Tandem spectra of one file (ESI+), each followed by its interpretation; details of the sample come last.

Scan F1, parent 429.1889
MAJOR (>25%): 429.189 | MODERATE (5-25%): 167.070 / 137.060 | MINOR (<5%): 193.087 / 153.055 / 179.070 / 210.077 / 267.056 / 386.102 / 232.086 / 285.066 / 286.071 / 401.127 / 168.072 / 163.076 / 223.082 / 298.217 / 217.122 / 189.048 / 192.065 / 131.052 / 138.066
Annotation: Main product ions: 193.087 C11H13O3+, 179.070 C10H11O3+, 167.070 C9H11O3+, 153.055 C8H9O3+. Best ion formula, uncertain: C22H30NaO7+. It comes off at 4.6 min.

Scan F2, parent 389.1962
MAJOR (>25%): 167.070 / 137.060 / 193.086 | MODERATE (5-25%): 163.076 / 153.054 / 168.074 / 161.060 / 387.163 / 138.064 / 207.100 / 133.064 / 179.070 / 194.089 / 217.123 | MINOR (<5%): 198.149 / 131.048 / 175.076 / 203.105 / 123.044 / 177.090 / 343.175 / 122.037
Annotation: Main product ions: 193.086 C11H13O3+, 167.070 C9H11O3+. C22H29O6+; most likely C22H28O6 as [M+H]+. No structure assigned. Likely class: Diarylheptanoids. It comes off at 4.6 min.

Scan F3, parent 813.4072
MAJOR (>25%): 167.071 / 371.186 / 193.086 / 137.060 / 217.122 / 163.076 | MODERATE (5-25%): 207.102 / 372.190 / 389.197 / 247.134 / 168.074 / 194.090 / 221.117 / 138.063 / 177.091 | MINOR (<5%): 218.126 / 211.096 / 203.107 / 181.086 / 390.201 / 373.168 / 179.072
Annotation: Tentatively COc1cc(CCC(O)CC(O)CCc2cc(OC)c(O)c(OC)c2)ccc1O (C22H30O7, [2M+H]+). Another ion of the same compound would help confirm this. It comes off at 4.6 min.

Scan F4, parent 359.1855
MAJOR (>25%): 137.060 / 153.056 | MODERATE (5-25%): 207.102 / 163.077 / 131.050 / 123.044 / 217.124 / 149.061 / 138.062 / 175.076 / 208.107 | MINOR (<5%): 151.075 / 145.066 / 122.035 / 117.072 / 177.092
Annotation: Low-mass fragments fit 153.056 C8H9O3+, 123.044 C7H7O2+. It comes off at 4.7 min.

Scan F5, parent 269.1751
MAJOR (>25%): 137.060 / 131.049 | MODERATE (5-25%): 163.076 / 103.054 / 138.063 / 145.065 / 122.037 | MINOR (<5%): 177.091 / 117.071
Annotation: Peaks explained: 131.049 C9H7O+, 103.054 C8H7+. Tentatively [4]-Gingerdiol, CCCC(O)CC(O)CCc1ccc(O)c(OC)c1 (C15H24O4, [M+H]+). Likely class: Phenols. It comes off at 4.7 min.
Possible structures for C15H24O4 [M+H]+ (probability): [4]-Gingerdiol, CCCC(O)CC(O)CCc1ccc(O)c(OC)c1 (57%); 4-(3-hydroxy-5-methoxyheptyl)-2-methoxyphenol, CCC(CC(O)CCc1ccc(O)c(OC)c1)OC (3%); other (40%)

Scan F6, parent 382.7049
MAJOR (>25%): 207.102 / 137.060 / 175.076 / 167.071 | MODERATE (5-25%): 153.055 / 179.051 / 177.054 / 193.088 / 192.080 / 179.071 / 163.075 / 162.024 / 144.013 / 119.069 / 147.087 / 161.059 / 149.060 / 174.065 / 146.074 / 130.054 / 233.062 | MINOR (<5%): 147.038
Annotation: Low-mass fragments fit 167.071 C9H11O3+, 153.055 C8H9O3+. It comes off at 4.8 min.

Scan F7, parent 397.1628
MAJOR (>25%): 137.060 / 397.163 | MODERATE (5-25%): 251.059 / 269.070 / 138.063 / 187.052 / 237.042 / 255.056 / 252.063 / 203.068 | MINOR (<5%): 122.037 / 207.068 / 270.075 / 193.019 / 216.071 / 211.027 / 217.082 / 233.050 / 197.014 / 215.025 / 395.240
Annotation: Likely Hexahydrocurcumin, COc1cc(CCC(=O)CC(O)CCc2ccc(O)c(OC)c2)ccc1O (C21H26O6, [M+Na]+). Likely class: Diarylheptanoids. It comes off at 4.8 min.
Possible structures for C21H26O6 [M+Na]+ (probability): Hexahydrocurcumin, COc1cc(CCC(=O)CC(O)CCc2ccc(O)c(OC)c2)ccc1O (85%); other (15%)

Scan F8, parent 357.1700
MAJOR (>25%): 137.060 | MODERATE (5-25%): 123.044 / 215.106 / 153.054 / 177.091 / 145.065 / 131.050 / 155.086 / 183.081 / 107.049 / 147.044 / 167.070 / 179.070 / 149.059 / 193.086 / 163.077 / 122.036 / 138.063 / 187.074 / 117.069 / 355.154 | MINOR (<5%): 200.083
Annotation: Peaks explained: 177.091 C11H13O2+, 145.065 C10H9O+, 123.044 C7H7O2+. Best ion formula, uncertain: C21H25O5+. It comes off at 4.9 min.

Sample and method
Source given for the study: food metagenome
Instrument: maXis
Preparation in this study: Standard ethanol extraction; C18 reversed-phase UHPLC; Bruker maXis Impact Q-TOF, positive polarity LC-MS/MS.
Material: raw ginger
Extract: ethanol
Method: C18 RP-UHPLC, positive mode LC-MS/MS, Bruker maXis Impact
Data set: GFOP - Food - Plate2 fruit vegetable
Tags: Global FoodOmics, GFOP, Food, fruit, vegetable, microbiome
